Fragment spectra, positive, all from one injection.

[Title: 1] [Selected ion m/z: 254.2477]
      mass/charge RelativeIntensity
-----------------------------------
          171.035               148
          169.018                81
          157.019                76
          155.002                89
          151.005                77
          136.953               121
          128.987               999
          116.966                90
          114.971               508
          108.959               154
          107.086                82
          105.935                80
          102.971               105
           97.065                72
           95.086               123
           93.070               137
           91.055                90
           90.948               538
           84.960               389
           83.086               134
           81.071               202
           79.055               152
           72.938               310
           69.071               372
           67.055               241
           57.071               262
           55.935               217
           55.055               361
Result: Best ion formula, uncertain: C16H32NO+. Much of the strong signal is not assigned to this ion. Elutes at 145 s.

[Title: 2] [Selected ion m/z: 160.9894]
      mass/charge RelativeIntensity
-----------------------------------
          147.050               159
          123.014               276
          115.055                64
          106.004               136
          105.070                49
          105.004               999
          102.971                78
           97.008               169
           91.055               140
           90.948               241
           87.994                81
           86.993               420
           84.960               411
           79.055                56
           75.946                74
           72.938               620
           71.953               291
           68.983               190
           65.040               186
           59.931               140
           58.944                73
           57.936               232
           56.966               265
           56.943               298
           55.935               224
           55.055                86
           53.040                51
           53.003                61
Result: No annotation. Elutes at 164 s.

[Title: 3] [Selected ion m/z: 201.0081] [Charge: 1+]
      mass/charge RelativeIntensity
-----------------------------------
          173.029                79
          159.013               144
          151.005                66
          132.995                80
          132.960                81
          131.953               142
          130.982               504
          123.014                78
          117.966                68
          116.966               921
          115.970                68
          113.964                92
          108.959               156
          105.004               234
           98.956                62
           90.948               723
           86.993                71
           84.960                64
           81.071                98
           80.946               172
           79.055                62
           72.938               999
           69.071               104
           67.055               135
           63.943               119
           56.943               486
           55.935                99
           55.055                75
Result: Reads as inorganic or metal-containing ion. (p = 0.80). Elutes at 165 s.

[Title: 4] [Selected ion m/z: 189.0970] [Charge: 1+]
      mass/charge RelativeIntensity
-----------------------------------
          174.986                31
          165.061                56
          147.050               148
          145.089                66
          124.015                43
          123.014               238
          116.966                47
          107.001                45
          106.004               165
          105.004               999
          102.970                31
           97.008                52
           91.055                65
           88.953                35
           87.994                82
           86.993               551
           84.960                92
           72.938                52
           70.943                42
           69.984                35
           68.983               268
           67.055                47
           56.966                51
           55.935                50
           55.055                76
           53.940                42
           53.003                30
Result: Losses from the precursor: C3H6 to 147.050. Elutes at 170 s.

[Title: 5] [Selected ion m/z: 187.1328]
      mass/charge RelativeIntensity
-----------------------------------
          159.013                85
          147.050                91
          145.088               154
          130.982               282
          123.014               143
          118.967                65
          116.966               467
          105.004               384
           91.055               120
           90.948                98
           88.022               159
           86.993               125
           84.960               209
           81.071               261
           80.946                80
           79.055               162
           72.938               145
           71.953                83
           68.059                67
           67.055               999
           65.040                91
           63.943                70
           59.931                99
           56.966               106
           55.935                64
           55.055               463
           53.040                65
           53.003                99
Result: C10H19O3+; most likely C10H18O3 as [M+H]+. No structure assigned. Much of the strong signal is not assigned to this ion. Elutes at 172 s.

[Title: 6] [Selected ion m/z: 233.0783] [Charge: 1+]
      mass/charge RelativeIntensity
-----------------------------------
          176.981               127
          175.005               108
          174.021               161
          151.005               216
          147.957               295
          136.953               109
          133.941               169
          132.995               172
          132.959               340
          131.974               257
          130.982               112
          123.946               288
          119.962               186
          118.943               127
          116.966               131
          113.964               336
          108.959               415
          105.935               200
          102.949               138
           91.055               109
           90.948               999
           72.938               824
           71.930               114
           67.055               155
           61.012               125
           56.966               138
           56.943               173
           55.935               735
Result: Reads as inorganic or metal-containing ion. (p = 0.80). Elutes at 172 s.

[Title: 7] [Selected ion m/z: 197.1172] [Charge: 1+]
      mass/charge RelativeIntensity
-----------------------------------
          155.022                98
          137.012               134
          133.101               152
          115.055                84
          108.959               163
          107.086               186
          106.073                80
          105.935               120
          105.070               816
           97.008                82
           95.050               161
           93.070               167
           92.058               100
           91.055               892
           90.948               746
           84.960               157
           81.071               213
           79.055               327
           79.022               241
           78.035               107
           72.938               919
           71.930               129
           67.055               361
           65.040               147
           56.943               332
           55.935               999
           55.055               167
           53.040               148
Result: C11H17O3+; most likely C11H16O3 as [M+H]+. No structure assigned. Much of the strong signal is not assigned to this ion. Elutes at 177 s.

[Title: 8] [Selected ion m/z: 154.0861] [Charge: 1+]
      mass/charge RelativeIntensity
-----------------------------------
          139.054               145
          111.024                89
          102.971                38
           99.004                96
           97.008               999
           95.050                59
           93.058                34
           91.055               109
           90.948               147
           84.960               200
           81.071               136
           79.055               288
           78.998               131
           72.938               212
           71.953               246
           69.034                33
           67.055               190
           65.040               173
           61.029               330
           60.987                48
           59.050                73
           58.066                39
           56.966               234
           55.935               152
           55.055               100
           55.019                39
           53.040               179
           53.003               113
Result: Best ion formula, uncertain: C8H12NO2+. Much of the strong signal is not assigned to this ion. Elutes at 178 s.

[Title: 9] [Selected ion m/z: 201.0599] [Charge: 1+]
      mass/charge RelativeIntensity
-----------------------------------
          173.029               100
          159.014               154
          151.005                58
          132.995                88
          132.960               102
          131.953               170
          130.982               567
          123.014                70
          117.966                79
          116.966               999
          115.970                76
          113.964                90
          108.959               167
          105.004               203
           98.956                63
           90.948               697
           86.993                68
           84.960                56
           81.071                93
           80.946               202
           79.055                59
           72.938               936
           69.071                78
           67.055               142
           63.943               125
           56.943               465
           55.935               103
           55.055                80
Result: Losses from the precursor: C2H4 to 173.029, C3H6 to 159.014. Fragments with one fitting formula: 81.071 C6H9+, 79.055 C6H7+, 69.071 C5H9+. Elutes at 178 s.

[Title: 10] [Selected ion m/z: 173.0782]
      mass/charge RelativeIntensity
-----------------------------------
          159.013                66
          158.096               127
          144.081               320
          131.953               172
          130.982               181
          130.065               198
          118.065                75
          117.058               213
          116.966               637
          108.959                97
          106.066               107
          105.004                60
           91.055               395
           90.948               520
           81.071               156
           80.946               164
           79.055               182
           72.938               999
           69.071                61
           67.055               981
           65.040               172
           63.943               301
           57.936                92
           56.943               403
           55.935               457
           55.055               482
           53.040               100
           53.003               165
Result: C6H14NaO4+; most likely C6H14O4 as [M+Na]+. No structure assigned. Much of the strong signal is not assigned to this ion. Elutes at 183 s.

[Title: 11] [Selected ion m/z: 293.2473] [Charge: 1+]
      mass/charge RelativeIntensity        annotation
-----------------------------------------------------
          208.959               120
          194.943               190
          178.948                99
          148.990                51
          135.117                40 C10H15+ (loss of C9H18O2)
          131.085                54 C10H11+ (loss of C9H22O2)
          121.101                53 C9H13+ (loss of C10H20O2)
          119.086                48 C9H11+ (loss of C10H22O2)
          109.102               149 C8H13+ (loss of C11H20O2)
          107.086                73 C8H11+ (loss of C11H22O2)
          105.070                55 C8H9+ (loss of C11H24O2)
           96.089                43
           95.086               569 C7H11+ (loss of C12H22O2)
           93.070               160           C7H9+
           91.055                82           C7H7+
           90.948                97
           84.960                44
           83.086                46          C6H11+
           82.074                66
           81.071               930           C6H9+
           79.055               187           C6H7+
           72.938                68
           69.071               115           C5H9+
           68.059                48
           67.055               999           C5H7+
           57.071                57           C4H9+
           55.935                65
           55.055               113           C4H7+
Result: C19H33O2+; most likely C19H32O2 as [M+H]+. No structure assigned. Class: Fatty Acyls. (p = 0.83). Elutes at 184 s.

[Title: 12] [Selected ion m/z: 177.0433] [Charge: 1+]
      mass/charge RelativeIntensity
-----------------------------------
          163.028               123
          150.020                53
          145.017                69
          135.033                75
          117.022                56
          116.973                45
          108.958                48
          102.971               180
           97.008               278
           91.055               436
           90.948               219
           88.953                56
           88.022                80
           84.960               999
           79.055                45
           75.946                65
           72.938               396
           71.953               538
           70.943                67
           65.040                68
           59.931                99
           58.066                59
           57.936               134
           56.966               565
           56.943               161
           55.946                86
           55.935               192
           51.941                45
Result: Likely calcium adduct ion: CaC6H12NONa+. (p = 0.78). Elutes at 186 s.

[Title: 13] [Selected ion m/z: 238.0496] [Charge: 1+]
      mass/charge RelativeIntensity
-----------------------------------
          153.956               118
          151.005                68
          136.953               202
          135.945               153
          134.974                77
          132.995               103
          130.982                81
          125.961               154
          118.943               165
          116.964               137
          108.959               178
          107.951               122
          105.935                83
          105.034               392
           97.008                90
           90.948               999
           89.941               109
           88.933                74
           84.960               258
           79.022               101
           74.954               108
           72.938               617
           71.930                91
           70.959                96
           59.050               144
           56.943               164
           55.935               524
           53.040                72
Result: Reads as inorganic or metal-containing ion. (p = 0.80). Elutes at 190 s.

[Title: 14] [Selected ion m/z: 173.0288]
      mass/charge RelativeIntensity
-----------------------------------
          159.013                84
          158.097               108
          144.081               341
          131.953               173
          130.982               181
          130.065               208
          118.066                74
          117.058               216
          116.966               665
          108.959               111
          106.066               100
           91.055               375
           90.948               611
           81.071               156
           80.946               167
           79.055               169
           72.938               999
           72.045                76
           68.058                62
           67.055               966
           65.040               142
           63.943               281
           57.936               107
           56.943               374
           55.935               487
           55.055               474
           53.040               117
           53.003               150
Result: Losses from the precursor: C3H6 to 130.982, C4H8 to 116.966. Fragments with one fitting formula: 91.055 C7H7+, 81.071 C6H9+, 79.055 C6H7+. Elutes at 191 s.

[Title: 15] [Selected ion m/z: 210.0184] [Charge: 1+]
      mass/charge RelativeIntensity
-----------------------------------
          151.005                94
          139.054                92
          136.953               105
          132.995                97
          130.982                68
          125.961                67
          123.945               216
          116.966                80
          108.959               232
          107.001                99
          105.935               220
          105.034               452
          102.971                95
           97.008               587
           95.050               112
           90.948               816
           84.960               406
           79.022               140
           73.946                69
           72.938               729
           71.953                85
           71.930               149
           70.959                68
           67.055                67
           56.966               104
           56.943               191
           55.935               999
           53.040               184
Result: Reads as inorganic or metal-containing ion. (p = 0.80). Elutes at 193 s.

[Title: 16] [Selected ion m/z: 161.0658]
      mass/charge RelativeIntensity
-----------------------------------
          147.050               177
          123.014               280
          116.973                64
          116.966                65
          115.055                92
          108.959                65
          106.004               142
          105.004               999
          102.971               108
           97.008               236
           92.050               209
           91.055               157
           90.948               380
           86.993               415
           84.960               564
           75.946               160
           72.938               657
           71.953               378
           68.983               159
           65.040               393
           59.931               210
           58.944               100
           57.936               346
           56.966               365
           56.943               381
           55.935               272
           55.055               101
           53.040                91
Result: Losses from the precursor: C4H8 to 105.004. Elutes at 198 s.

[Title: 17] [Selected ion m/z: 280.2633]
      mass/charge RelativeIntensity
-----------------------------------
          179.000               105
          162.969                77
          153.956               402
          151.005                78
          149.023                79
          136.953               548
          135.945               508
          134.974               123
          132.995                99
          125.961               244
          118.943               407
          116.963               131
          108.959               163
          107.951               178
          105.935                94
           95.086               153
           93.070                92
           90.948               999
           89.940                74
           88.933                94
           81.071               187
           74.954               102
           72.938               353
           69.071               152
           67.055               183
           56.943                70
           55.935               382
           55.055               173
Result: Fragments with one fitting formula: 95.086 C7H11+, 93.070 C7H9+, 81.071 C6H9+, 69.071 C5H9+, 67.055 C5H7+. Elutes at 199 s.

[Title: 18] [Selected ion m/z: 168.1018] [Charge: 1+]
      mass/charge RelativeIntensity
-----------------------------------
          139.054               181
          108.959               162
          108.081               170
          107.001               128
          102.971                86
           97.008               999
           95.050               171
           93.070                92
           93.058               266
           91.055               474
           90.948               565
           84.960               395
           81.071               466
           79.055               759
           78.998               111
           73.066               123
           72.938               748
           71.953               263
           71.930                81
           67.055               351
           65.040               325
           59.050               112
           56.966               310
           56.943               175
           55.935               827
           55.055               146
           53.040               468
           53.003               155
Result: Best ion formula, uncertain: C9H14NO2+. Much of the strong signal is not assigned to this ion. Elutes at 199 s.

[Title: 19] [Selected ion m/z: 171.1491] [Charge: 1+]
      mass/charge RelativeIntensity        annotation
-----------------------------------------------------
          116.967                39
          115.970                43
          114.971                52
          105.004                98
           97.008                57
           93.058               260         C6H7N+•
           91.055               106 C7H7+ (loss of C2H12N2O)
           90.056                66
           88.953                49
           86.993                36
           84.960                47
           83.086                67 C6H11+ (loss of C3H8N2O)
           81.071                89 C6H9+ (loss of C3H10N2O)
           79.055               110 C6H7+ (loss of C3H12N2O)
           72.938                46
           72.045               999 C3H6NO+ (loss of C6H13N)
           70.943                59
           69.071                42 C5H9+ (loss of C4H10N2O)
           67.055               500 C5H7+ (loss of C4H12N2O)
           65.040               120 C5H5+ (loss of C4H14N2O)
           57.035                43 C3H5O+ (loss of C6H14N2)
           56.966                53
           56.059                38
           55.935                49
           55.055               870 C4H7+ (loss of C5H12N2O)
           55.019                60 C3H3O+ (loss of C6H16N2)
           53.040                97 C4H5+ (loss of C5H14N2O)
           53.003               109 C3HO+ (loss of C6H18N2)
Result: C9H19N2O+; most likely C9H18N2O as [M+H]+. No structure assigned. (p = 0.84). Elutes at 200 s.

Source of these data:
Source: Desmonostoc muscorum
MS platform: Q Exactive Focus
Preparation in this study: SPE fractionation with n-hexane, ethyl acetate and methanol; analysed on a Q Exactive Focus.
This injection: strain: LEGE 12446; material: cyanobacterial biomass extract; method: Q Exactive Focus
Title: Desmonostoc muscorum LEGE 12446
